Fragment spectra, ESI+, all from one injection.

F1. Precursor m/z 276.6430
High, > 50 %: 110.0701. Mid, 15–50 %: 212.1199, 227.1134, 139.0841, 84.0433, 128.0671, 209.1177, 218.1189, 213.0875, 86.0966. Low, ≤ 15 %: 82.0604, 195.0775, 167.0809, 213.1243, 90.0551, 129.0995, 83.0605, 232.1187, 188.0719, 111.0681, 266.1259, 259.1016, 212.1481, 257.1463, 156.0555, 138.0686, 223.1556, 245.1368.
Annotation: Unassigned. RT 1.5 min.

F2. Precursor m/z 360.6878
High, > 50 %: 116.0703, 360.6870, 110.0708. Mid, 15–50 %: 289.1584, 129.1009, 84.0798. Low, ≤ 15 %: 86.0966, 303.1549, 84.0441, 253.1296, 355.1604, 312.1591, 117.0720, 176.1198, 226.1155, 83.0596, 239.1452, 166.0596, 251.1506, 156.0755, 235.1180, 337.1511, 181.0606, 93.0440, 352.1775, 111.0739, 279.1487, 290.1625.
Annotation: Low-mass fragments fit 116.0703 C5H10NO2+, 86.0966 C5H12N+, 84.0798 C5H10N+, 84.0441 C4H6NO+. Commonly read as 84.0798 (lysine or pipecolate immonium), though other structures fit. RT 1.5 min.

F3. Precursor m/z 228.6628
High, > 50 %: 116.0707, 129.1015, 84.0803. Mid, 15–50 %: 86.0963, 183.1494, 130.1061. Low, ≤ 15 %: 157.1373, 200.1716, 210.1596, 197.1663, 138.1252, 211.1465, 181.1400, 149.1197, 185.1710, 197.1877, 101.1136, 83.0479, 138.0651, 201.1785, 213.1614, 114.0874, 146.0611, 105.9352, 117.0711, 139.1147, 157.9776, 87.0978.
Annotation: No annotation. RT 1.5 min.

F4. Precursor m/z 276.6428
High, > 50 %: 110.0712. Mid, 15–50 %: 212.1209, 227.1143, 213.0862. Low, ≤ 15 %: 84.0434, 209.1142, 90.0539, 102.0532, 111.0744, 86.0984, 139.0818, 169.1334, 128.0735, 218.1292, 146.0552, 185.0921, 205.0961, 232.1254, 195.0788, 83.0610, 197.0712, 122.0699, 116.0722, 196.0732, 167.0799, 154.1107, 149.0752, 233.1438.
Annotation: Unassigned. RT 1.5 min.

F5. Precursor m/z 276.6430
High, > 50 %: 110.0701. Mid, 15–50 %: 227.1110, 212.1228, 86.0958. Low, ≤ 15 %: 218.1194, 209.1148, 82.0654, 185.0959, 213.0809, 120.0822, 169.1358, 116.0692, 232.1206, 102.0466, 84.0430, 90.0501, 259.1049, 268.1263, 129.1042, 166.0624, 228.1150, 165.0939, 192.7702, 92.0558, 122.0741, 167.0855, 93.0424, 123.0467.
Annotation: Not annotated. RT 1.5 min.

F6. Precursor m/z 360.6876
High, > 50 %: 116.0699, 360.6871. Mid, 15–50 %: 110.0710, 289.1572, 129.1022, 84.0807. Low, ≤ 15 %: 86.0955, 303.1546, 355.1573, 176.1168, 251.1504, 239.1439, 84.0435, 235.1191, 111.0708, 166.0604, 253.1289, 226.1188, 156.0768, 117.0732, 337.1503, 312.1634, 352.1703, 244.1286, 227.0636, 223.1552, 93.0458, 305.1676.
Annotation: Low-mass fragments fit 116.0699 C5H10NO2+, 86.0955 C5H12N+, 84.0807 C5H10N+. Commonly read as 84.0807 (lysine or pipecolate immonium), though other structures fit. RT 1.5 min.

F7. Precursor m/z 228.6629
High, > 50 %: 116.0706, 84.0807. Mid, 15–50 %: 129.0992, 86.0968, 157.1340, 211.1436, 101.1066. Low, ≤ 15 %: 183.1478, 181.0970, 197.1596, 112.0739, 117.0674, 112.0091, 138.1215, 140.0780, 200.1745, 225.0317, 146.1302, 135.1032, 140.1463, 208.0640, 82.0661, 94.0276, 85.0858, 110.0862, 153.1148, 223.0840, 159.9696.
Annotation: Not annotated. RT 1.5 min.

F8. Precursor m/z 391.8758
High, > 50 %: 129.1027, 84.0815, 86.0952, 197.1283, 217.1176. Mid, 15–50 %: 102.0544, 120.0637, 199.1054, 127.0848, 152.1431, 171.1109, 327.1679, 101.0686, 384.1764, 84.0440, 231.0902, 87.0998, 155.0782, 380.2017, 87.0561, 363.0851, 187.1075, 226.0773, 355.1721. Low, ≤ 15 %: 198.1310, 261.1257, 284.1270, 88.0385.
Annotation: Low-mass fragments fit 152.1431 C10H18N+, 129.1027 C6H13N2O+, 102.0544 C4H8NO2+, 88.0385 C3H6NO2+, 87.0561 C3H7N2O+, 86.0952 C5H12N+, 84.0815 C5H10N+, 84.0440 C4H6NO+. Commonly read as 86.0952 (leucine or isoleucine immonium), 84.0815 (lysine or pipecolate immonium), 84.0440 (glutamate or glutamine fragment), though other structures fit. RT 1.5 min.

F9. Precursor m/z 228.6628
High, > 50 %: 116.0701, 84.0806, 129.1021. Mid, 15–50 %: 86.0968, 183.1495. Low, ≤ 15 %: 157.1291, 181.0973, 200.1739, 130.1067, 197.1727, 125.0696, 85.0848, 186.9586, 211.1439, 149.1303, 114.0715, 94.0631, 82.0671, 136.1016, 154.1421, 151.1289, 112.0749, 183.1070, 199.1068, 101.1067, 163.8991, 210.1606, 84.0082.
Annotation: No annotation. RT 1.6 min.

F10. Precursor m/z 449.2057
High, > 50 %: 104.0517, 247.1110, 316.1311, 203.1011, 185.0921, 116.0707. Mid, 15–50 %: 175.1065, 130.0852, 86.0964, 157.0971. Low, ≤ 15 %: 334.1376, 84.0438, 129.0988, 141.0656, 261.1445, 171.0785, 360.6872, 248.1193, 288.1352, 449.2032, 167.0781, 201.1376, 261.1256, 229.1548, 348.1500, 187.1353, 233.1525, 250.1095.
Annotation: [M+H]+ of C18H32N4O7S; probably CSCCC(NC(=O)C(NC(=O)C(N)C(C)O)C(C)O)C(=O)N1CCCC1C(=O)O or a near isomer. Class: Carboxylic acids and derivatives. RT 1.6 min.
Candidates for C18H32N4O7S [M+H]+, with the chance of each: CSCCC(NC(=O)C(NC(=O)C(N)C(C)O)C(C)O)C(=O)N1CCCC1C(=O)O (76%); not listed (24%)
Peaks: 84.0438 C4H6NO+; 86.0964 C5H12N+; 104.0517 C4H10NS+; 116.0707 C5H10NO2+; 130.0852 C6H12NO2+; 141.0656 C6H9N2O2+; 157.0971 C7H13N2O2+; 175.1065 C7H15N2O3+; 185.0921 C8H13N2O3+; 201.1376 C13H17N2+; 203.1011 C8H15N2O4+; 229.1548 C11H21N2O3+; 233.1525 C15H21O2+; 247.1110 C10H19N2O3S+; 250.1095 C10H20NO4S+; 261.1256 C11H21N2O3S+; 261.1445 C11H21N2O5+; 316.1311 C13H22N3O4S+; 334.1376 C16H20N3O5+; 449.2032 C18H33N4O7S+ (precursor)

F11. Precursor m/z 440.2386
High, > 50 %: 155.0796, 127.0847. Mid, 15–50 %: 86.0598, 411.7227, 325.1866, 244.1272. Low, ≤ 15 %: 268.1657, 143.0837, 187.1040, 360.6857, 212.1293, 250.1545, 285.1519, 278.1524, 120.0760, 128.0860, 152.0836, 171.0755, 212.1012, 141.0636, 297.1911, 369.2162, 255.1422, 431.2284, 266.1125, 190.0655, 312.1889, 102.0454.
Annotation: Low-mass fragments fit 86.0598 C4H8NO+. RT 1.6 min.

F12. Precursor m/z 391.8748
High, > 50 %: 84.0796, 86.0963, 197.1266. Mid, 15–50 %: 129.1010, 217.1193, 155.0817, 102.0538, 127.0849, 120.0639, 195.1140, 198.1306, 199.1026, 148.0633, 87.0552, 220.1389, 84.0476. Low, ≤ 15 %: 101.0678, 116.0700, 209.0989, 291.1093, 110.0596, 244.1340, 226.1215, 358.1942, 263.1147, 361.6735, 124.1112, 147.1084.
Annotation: Low-mass fragments fit 124.1112 C8H14N+, 120.0639 C4H10NO3+, 116.0700 C5H10NO2+, 102.0538 C4H8NO2+, 87.0552 C3H7N2O+, 86.0963 C5H12N+, 84.0796 C5H10N+. Commonly read as 86.0963 (leucine or isoleucine immonium), 84.0796 (lysine or pipecolate immonium), though other structures fit. RT 1.6 min.

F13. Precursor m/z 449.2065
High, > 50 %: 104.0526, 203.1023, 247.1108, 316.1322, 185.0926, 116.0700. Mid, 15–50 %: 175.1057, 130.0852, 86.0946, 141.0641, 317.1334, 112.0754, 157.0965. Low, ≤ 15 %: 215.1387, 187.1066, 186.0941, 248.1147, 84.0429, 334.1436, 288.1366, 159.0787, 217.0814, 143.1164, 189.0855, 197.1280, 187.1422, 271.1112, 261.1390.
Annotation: [M+H]+ of C18H32N4O7S; probably CSCCC(NC(=O)C(NC(=O)C(N)C(C)O)C(C)O)C(=O)N1CCCC1C(=O)O or a near isomer. RT 1.6 min.
Candidates for C18H32N4O7S [M+H]+, with the chance of each: CSCCC(NC(=O)C(NC(=O)C(N)C(C)O)C(C)O)C(=O)N1CCCC1C(=O)O (76%); not listed (24%)
Peaks: 104.0526 C4H10NS+; 112.0754 C6H10NO+; 116.0700 C5H10NO2+; 130.0852 C6H12NO2+; 141.0641 C6H9N2O2+; 143.1164 C7H15N2O+; 157.0965 C7H13N2O2+; 175.1057 C7H15N2O3+; 185.0926 C8H13N2O3+; 187.1066 C8H15N2O3+; 187.1422 C9H19N2O2+; 189.0855 C7H13N2O4+; 197.1280 C10H17N2O2+; 203.1023 C8H15N2O4+; 215.1387 C10H19N2O3+; 217.0814 C8H13N2O5+; 247.1108 C10H19N2O3S+; 271.1112 C12H19N2O3S+; 288.1366 C12H22N3O3S+; 316.1322 C13H22N3O4S+

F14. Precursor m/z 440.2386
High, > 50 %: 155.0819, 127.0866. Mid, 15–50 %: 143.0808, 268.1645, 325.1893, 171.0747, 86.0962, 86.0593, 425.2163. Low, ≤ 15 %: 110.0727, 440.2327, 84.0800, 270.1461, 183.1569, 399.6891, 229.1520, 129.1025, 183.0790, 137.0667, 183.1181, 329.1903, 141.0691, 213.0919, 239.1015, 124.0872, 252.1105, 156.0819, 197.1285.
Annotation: Low-mass fragments fit 141.0691 C11H9+, 129.1025 C6H13N2O+, 86.0962 C5H12N+, 86.0593 C4H8NO+, 84.0800 C5H10N+. Commonly read as 86.0962 (leucine or isoleucine immonium), though other structures fit. Candidate ion formulas, none certain: C21H34N3O7+, score 0.13. RT 1.6 min.

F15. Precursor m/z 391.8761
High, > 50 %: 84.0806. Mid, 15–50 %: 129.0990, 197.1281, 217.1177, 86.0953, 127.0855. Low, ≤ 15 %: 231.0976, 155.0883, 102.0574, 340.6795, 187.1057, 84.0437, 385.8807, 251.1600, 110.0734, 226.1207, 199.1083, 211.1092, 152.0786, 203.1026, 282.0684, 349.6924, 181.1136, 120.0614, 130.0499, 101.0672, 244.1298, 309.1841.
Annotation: Low-mass fragments fit 130.0499 C5H8NO3+, 86.0953 C5H12N+, 84.0806 C5H10N+, 84.0437 C4H6NO+. Commonly read as 86.0953 (leucine or isoleucine immonium), 84.0806 (lysine or pipecolate immonium), though other structures fit. RT 1.6 min.

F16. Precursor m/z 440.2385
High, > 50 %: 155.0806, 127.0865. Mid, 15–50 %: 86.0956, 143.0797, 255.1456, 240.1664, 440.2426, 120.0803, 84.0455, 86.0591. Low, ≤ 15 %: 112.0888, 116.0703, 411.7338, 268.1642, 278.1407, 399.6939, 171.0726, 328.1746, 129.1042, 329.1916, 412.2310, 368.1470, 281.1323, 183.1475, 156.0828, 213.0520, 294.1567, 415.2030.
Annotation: Low-mass fragments fit 116.0703 C5H10NO2+, 86.0956 C5H12N+, 86.0591 C4H8NO+. Commonly read as 86.0956 (leucine or isoleucine immonium), though other structures fit. RT 1.6 min.

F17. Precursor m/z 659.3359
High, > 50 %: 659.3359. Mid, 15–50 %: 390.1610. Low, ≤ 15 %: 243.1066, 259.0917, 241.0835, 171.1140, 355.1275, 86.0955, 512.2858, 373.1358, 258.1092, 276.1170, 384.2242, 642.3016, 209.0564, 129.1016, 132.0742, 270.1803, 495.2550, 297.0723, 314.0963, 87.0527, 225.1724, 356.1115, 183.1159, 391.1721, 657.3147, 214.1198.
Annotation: Ion C27H47N8O11+, likely [M+H]+ of C27H46N8O11; structure open. A better scan would help confirm this. RT 1.6 min.
Peaks: 86.0955 C5H12N+; 129.1016 C6H13N2O+; 183.1159 C14H15+; 270.1803 C13H24N3O3+; 276.1170 C10H18N3O6+; 373.1358 C14H21N4O8+; 390.1610 C14H24N5O8+; 659.3359 C27H47N8O11+ (precursor)

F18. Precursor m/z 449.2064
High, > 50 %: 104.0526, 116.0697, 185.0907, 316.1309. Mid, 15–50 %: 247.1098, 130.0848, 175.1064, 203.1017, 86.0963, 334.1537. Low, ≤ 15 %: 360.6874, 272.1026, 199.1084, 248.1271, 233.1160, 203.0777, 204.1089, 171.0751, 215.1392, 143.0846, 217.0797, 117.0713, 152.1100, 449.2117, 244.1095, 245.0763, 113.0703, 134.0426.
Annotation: [M+H]+ of C18H32N4O7S; probably CSCCC(NC(=O)C(NC(=O)C(N)C(C)O)C(C)O)C(=O)N1CCCC1C(=O)O or a near isomer. RT 1.6 min.
Candidates for C18H32N4O7S [M+H]+, with the chance of each: CSCCC(NC(=O)C(NC(=O)C(N)C(C)O)C(C)O)C(=O)N1CCCC1C(=O)O (74%); not listed (26%)
Peaks: 86.0963 C5H12N+; 104.0526 C4H10NS+; 113.0703 C5H9N2O+; 116.0697 C5H10NO2+; 130.0848 C6H12NO2+; 143.0846 C11H11+; 171.0751 C7H11N2O3+; 175.1064 C7H15N2O3+; 185.0907 C8H13N2O3+; 199.1084 C9H15N2O3+; 203.0777 C6H11N4O4+; 203.1017 C8H15N2O4+; 215.1392 C10H19N2O3+; 233.1160 C14H17O3+; 245.0763 C9H13N2O6+; 247.1098 C10H19N2O3S+; 248.1271 C14H18NO3+; 316.1309 C13H22N3O4S+

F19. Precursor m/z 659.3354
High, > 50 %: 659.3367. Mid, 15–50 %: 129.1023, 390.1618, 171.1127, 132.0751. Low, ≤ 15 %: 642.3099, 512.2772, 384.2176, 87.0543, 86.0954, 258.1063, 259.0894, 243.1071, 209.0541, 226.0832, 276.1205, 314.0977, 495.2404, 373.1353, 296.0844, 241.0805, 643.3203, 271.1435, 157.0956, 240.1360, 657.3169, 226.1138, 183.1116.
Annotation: Ion C27H47N8O11+, likely [M+H]+ of C27H46N8O11; structure open. A better scan would help confirm this. RT 1.6 min.
Peaks: 86.0954 C5H12N+; 87.0543 C3H7N2O+; 129.1023 C6H13N2O+; 171.1127 C8H15N2O2+; 183.1116 C9H15N2O2+; 209.0541 C9H9N2O4+; 226.0832 C10H8N7+; 226.1138 C5H16N5O5+; 258.1063 C10H16N3O5+; 271.1435 C16H19N2O2+; 373.1353 C14H21N4O8+; 642.3099 C27H44N7O11+ (loss of NH3); 659.3367 C27H47N8O11+ (precursor)

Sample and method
Organism listed for the study: Homo sapiens
Mass spectrometer: maXis
Sample: strain: Lactobacillus crispatus JV-V01; material: culture supernatant; medium: brain heart infusion broth; method: C18 reverse phase, positive ESI, maXis Impact HD; extract: SPE, 100% methanol elution; setting: aerobic
Data set: HMP cultures full set
Tags: bacteria, cultures, gut
Repository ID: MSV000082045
